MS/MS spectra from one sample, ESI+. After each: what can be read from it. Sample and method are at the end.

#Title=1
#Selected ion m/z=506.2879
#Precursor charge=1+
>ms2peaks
81.0702 <33> "C6H9+"
93.0702 <25> "C7H9+"
95.0856 <44> "C7H11+"
105.0698 <26> "C8H9+"
107.0856 <40> "C8H11+"
109.1013 <59> "C8H13+"
111.0442 <32> "C6H7O2+"
119.0856 <47> "C9H11+"
121.1011 <25>
123.0804 <26> "C8H11O+"
133.1013 <33>
135.0804 <27> "C9H11O+"
145.1012 <26>
149.0963 <28> "C10H13O+"
151.0756 <31> "C9H11O2+"
169.0865 <58> "C9H13O3+"
195.1018 <36> "C11H15O3+"
213.1118 <49> "C11H17O4+"
265.1018 <67>
385.2383 <25> "C20H36NO4P+•"
403.2482 <49> "C24H35O5+"
439.2245 <100> "C23H36O6P+ loss of CH9NO2"
Ion formula probably C24H45NO8P+. Another ion of the same compound would help confirm this. RT = 615 s

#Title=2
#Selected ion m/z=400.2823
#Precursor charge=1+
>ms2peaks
81.0702 <11> "C6H9+"
83.0858 <18> "C6H11+"
95.0857 <10> "C7H11+"
98.9842 <16> "H4O4P+"
101.0962 <17> "C6H13O+"
107.0856 <8> "C8H11+"
109.1014 <9> "C8H13+"
119.0857 <7> "C9H11+"
121.0647 <6> "C8H9O+"
121.1014 <8>
133.1016 <9>
135.0809 <7> "C9H11O+"
135.1166 <6> "C10H15+"
137.0964 <5> "C9H13O+"
143.0105 <12> "C2H8O5P+"
199.0731 <100> "C6H16O5P+"
214.1805 <7> "C12H24NO2+"
255.1359 <55> "C10H24O5P+"
297.2975 <6>
299.1622 <22> "C12H28O6P+"
355.2249 <56> "C16H36O6P+ loss of C2H7N"
383.2256 <6>
Ion formula probably C18H43NO6P+. RT = 615 s

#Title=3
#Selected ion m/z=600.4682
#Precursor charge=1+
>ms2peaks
87.0442 <6> "C4H7O2+"
89.0598 <100> "C4H9O2+"
133.0861 <76>
177.1123 <20> "C8H17O4+"
221.1387 <4> "C10H21O5+"
415.2542 <27> "C18H39O10+"
[M+NH4]+ of C30H62O10; probably Polidocanol, CCCCCCCCCCCCOCCOCCOCCOCCOCCOCCOCCOCCOCCO or a near isomer. Class: Organooxygen compounds. RT = 626 s.
Ranked candidates for C30H62O10 [M+NH4]+: 0.86 Polidocanol, CCCCCCCCCCCCOCCOCCOCCOCCOCCOCCOCCOCCOCCO; 0.14 other

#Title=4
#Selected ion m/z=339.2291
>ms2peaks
81.0700 <5> "C6H9+"
82.9894 <14> "H4O3P+"
83.0857 <7> "C6H11+"
89.0598 <74> "C4H9O2+"
101.0961 <17> "C6H13O+"
107.0704 <4>
109.0049 <5> "C2H6O3P+"
109.1011 <5> "C8H13+"
135.0206 <9> "C4H8O3P+"
145.1224 <28> "C8H17O2+"
153.0312 <15> "C4H10O4P+"
163.1330 <14>
171.0418 <14> "C4H12O5P+"
227.1044 <100> "C8H20O5P+"
294.1780 <6>
Ion formula probably C16H36O5P+. Class: Organooxygen compounds. RT = 620 s

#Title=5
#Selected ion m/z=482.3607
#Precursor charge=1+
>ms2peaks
86.0966 <10> "C5H12N+"
104.1070 <100> "C5H14NO+"
124.9999 <6> "C2H6O4P+"
184.0734 <12> "C5H15NO4P+"
482.3609 <18> "C24H53NO6P+ precursor"
Probably LPC O-16:0, C24H52NO6P, as [M+H]+. RT = 609 s

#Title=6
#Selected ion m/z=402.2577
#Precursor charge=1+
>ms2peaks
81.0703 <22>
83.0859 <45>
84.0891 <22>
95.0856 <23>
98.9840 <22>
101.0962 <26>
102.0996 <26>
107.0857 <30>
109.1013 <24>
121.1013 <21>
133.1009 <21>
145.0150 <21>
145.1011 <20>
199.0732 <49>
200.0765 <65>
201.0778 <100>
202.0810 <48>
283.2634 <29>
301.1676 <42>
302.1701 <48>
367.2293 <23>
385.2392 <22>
Low-mass fragments fit 109.1013 C8H13+, 107.0857 C8H11+, 101.0962 C6H13O+, 95.0856 C7H11+, 83.0859 C6H11+, 81.0703 C6H9+. No formula scored well. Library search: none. RT = 619 s

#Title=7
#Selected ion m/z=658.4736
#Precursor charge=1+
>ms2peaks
89.0598 <17> "C4H9O2+"
103.0391 <7> "C4H7O3+"
133.0860 <11>
184.0738 <9>
227.2008 <100> "C14H27O2+"
[M+NH4]+ of C32H64O12; probably CCCCCCCCCCCC(=O)OCCOCCOCCOCCOCCOCCOCCOCCOCCOCCO or a near isomer. Class: Fatty Acyls. RT = 625 s.
Ranked candidates for C32H64O12 [M+NH4]+: 0.72 CCCCCCCCCCCC(=O)OCCOCCOCCOCCOCCOCCOCCOCCOCCOCCO; 0.28 other

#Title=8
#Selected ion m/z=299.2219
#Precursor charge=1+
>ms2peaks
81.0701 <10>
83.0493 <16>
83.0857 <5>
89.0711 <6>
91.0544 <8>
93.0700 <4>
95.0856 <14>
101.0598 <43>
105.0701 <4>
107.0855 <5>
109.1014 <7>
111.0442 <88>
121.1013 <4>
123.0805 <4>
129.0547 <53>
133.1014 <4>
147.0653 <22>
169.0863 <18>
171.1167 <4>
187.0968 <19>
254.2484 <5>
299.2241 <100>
Candidate ion formulas, none certain: C17H31O4+ (91% of fragment height). Top candidate: [M+H]+ of C17H30O4. If C17H31O4+: main product ions: 187.0968 C9H15O4+, 169.0863 C9H13O3+, 147.0653 C6H11O4+, 129.0547 C6H9O3+, 123.0805 C8H11O+, 111.0442 C6H7O2+, 109.1014 C8H13+, 107.0855 C8H11+, 105.0701 C8H9+, 101.0598 C5H9O2+, 95.0856 C7H11+, 93.0700 C7H9+, 91.0544 C7H7+, 83.0857 C6H11+, 83.0493 C5H7O+, 81.0701 C6H9+. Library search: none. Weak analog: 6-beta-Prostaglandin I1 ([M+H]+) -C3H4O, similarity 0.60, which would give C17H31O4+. RT = 610 s

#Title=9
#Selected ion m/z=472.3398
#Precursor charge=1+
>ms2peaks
81.0702 <21> "C6H9+"
85.0650 <10> "C5H9O+"
93.0700 <17> "C7H9+"
95.0491 <11> "C6H7O+"
95.0856 <20> "C7H11+"
105.0698 <14> "C8H9+"
107.0856 <20> "C8H11+"
109.1013 <27> "C8H13+"
119.0856 <16> "C9H11+"
121.0648 <10> "C8H9O+"
121.1014 <18>
123.1170 <11> "C9H15+"
133.1015 <12>
135.0807 <14> "C9H11O+"
135.1168 <12> "C10H15+"
137.0962 <100> "C9H13O+"
145.1012 <15>
149.0963 <10> "C10H13O+"
159.1167 <12> "C12H15+"
275.1649 <10> "C17H23O3+"
276.1693 <14>
455.0044 <22>
Ion formula probably C27H47NNaO4+. Another ion of the same compound would help confirm this. RT = 621 s

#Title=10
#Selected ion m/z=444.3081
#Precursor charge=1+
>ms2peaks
83.0857 <17> "C6H11+"
98.9842 <10> "H4O4P+"
101.0961 <21> "C6H13O+"
124.9999 <4> "C2H6O4P+"
143.0105 <12> "C2H8O5P+"
199.0730 <100> "C6H16O5P+"
299.1620 <77> "C12H28O6P+"
399.2509 <42> "C18H40O7P+ loss of C2H7N"
Ion C20H47NO7P+, likely [M+NH4]+ of C20H43O7P; structure open. RT = 619 s.
Ranked candidates for C20H43O7P [M+NH4]+: 0.10 CCCCCCOCCOP(=O)(OCCOCCCC)OCCOCCCC (in silico); 0.90 other

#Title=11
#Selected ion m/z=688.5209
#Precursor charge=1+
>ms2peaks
81.0701 <5> "C6H9+"
87.0442 <9> "C4H7O2+"
89.0598 <100> "C4H9O2+"
95.0855 <5> "C7H11+"
133.0861 <71>
177.1124 <18> "C8H17O4+"
184.0734 <8>
503.3065 <13> "C22H47O12+"
Ion C34H74NO12+, likely [M+NH4]+ of C34H70O12; structure open. Class: Organooxygen compounds. RT = 625 s.
Ranked candidates for C34H70O12 [M+NH4]+: 0.36 CCCCCCCCCCCCOCCOCCOCCOCCOCCOCCOCCOCCOCCOCCOCCO; 0.04 CCCCCCCCCCC(C)OCCOCCOCCOCCOCCOCCOCCOCCOCCOCCOCCO (in silico); 0.60 other

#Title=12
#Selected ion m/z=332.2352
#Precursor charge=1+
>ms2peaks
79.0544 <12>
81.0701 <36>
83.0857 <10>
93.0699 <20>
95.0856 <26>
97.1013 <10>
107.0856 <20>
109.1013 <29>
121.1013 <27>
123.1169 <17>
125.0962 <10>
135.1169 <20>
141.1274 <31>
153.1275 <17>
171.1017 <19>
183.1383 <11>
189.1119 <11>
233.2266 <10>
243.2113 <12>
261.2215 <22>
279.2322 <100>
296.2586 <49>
Mass differences fit HCl to 296.2586. Low-mass fragments fit 153.1275 C10H17O+, 141.1274 C9H17O+, 135.1169 C10H15+, 125.0962 C8H13O+, 123.1169 C9H15+, 109.1013 C8H13+, 107.0856 C8H11+, 97.1013 C7H13+, 95.0856 C7H11+, 93.0699 C7H9+, 83.0857 C6H11+, 81.0701 C6H9+, 79.0544 C6H7+. No formula scored well. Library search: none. RT = 621 s

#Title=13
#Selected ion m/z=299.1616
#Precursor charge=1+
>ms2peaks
81.0701 <5> "C6H9+"
83.0857 <33> "C6H11+"
95.0856 <6> "C7H11+"
98.9843 <17> "H4O4P+"
101.0962 <31> "C6H13O+"
107.0857 <5> "C8H11+"
124.9999 <5> "C2H6O4P+"
133.1013 <5>
143.0106 <17> "C2H8O5P+"
155.0858 <6> "C12H11+"
159.1170 <5> "C12H15+"
197.1328 <4>
199.0732 <100> "C6H16O5P+"
211.1483 <8>
253.1954 <22>
299.1628 <40> "C12H28O6P+ precursor"
[M+H]+ of C12H27O6P; probably Bis(2-butoxyethyl) hydrogen phosphate, CCCCOCCOP(=O)(O)OCCOCCCC or a near isomer. Class: Organic phosphoric acids and derivatives. RT = 619 s.
Ranked candidates for C12H27O6P [M+H]+: 0.31 Bis(2-butoxyethyl) hydrogen phosphate, CCCCOCCOP(=O)(O)OCCOCCCC; 0.69 other

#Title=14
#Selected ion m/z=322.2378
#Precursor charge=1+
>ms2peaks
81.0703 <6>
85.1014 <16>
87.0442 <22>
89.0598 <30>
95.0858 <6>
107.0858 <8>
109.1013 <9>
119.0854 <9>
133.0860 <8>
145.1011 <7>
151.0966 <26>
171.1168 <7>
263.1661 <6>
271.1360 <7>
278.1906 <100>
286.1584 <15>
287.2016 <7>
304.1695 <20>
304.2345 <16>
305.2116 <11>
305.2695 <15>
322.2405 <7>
Ion C19H32NO3+, likely [M+NH4]+ of C19H28O3; structure open. Much of the strong signal is not assigned to this ion. RT = 616 s

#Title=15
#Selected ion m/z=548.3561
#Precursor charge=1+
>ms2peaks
83.0494 <4> "C5H7O+"
89.0599 <100> "C4H9O2+"
101.0598 <9> "C5H9O2+"
111.0442 <23> "C6H7O2+"
129.0547 <16> "C6H9O3+"
145.1225 <59> "C8H17O2+"
263.1048 <34> "C11H20O5P+"
265.1018 <11>
307.0542 <10>
309.0521 <29>
[M+NH4]+ of C24H51O10P; a weak lead is tris[2-(2-butoxyethoxy)ethyl] phosphate, CCCCOCCOCCOP(=O)(OCCOCCOCCCC)OCCOCCOCCCC or something close to it. RT = 618 s.
Ranked candidates for C24H51O10P [M+NH4]+: 0.29 tris[2-(2-butoxyethoxy)ethyl] phosphate, CCCCOCCOCCOP(=O)(OCCOCCOCCCC)OCCOCCOCCCC; 0.71 other

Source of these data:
Source given for the study: Ocean Environmental Samples
Instrument: Q Exactive
Run details: method: Q Exactive
Project: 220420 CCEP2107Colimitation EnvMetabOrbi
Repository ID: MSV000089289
